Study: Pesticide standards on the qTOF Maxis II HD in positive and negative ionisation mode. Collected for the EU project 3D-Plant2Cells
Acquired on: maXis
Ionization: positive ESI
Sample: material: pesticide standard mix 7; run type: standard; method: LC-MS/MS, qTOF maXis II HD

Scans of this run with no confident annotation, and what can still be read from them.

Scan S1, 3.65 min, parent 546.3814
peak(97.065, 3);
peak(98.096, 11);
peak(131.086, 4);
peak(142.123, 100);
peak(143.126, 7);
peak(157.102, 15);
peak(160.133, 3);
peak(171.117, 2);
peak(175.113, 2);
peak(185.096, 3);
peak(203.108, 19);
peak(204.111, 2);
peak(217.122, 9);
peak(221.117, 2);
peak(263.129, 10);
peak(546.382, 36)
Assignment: Ion formula probably C32H52NO6+.
Peaks:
- 546.382 C32H52NO6+ (precursor)
- 263.129 C15H19O4+
- 217.122 C14H17O2+
- 203.108 C13H15O2+
- 157.102 C12H13+
- 142.123 C8H16NO+
- 131.086 C10H11+
- 98.096 C6H12N+

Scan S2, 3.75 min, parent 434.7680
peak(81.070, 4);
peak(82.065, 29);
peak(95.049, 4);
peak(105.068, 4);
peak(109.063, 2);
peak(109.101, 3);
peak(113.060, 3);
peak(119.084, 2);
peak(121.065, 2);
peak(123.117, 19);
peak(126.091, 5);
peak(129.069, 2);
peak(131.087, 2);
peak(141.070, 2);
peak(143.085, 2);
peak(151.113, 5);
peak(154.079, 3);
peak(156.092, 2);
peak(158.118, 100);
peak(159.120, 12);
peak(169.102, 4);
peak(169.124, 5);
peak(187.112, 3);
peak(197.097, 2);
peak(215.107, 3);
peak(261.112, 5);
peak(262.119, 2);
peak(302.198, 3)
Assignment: Fragments with one fitting formula: 158.118 C8H16NO2+, 123.117 C9H15+, 82.065 C5H8N+. Formula: undetermined. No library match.

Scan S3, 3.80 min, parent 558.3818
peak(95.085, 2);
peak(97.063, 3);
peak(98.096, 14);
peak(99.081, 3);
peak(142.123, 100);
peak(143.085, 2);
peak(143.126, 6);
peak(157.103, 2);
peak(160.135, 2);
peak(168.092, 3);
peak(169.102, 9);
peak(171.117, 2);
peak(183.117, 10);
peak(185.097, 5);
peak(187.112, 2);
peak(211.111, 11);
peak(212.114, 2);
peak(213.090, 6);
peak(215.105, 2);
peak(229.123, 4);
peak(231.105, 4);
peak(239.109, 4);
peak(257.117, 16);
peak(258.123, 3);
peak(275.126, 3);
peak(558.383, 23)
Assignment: [M+H]+ of C33H51NO6; best candidate, uncertain: CCC1CCCC(OC2CCC(N(C)C)C(C)O2)C(C)C(=O)C2=CC3C(C=C(C)C4CC(O)CC43)C2CC(=O)O1. Class: Organooxygen compounds.
Ranked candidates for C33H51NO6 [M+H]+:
- CCC1CCCC(OC2CCC(N(C)C)C(C)O2)C(C)C(=O)C2=CC3C(C=C(C)C4CC(O)CC43)C2CC(=O)O1 0.57
- not listed 0.43
Peaks:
- 558.383 C33H52NO6+ (precursor)
- 257.117 C16H17O3+
- 211.111 C15H15O+
- 185.097 C13H13O+
- 183.117 C14H15+
- 169.102 C13H13+
- 142.123 C8H16NO+
- 98.096 C6H12N+

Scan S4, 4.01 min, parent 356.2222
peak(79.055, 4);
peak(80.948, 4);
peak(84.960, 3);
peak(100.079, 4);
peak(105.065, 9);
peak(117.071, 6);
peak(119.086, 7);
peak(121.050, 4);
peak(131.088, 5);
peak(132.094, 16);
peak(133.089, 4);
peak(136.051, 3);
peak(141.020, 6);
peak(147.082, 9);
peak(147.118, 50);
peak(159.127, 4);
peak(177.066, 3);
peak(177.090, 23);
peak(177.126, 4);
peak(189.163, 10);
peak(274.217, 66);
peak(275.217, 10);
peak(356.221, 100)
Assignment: Fragments with one fitting formula: 147.118 C11H15+, 119.086 C9H11+, 117.071 C9H9+, 79.055 C6H7+. Formula: undetermined. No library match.

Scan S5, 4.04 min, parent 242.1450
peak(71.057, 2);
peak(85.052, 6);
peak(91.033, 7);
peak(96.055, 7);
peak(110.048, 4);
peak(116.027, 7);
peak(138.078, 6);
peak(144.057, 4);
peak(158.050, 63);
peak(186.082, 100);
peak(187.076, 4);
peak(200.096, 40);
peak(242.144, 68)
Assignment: [M+H]+ of C10H19N5S; best candidate, uncertain: Terbutryn, CCNc1nc(NC(C)(C)C)nc(SC)n1. Class: Triazines.
Ranked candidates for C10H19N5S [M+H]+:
- Terbutryn, CCNc1nc(NC(C)(C)C)nc(SC)n1 0.68
- Prometryn, CSc1nc(NC(C)C)nc(NC(C)C)n1 0.19
- not listed 0.13
Peaks:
- 242.144 C10H20N5S+ (precursor)
- 200.096 C7H14N5S+ (loss of C3H6)
- 186.082 C6H12N5S+ (loss of C4H8)
- 138.078 C5H8N5+
- 116.027 C3H6N3S+
- 96.055 C4H6N3+
- 91.033 C2H7N2S+

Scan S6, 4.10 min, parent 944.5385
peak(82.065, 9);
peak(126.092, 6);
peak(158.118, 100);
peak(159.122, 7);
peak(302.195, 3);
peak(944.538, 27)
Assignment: Fragments with one fitting formula: 158.118 C8H16NO2+, 126.092 C7H12NO+, 82.065 C5H8N+. Formula: undetermined. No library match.

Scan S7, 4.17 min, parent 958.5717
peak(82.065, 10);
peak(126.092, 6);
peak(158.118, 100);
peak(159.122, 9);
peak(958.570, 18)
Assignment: Fragments with one fitting formula: 158.118 C8H16NO2+, 82.065 C5H8N+. Formula: undetermined. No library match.

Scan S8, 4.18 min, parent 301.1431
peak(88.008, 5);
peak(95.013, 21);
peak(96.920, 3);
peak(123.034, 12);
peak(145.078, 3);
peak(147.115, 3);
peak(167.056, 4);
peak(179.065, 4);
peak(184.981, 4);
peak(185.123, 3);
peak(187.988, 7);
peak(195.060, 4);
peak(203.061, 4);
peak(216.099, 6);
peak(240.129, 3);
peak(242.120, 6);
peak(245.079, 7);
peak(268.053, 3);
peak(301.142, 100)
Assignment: Composition C16H22NaO4+; not identified further.
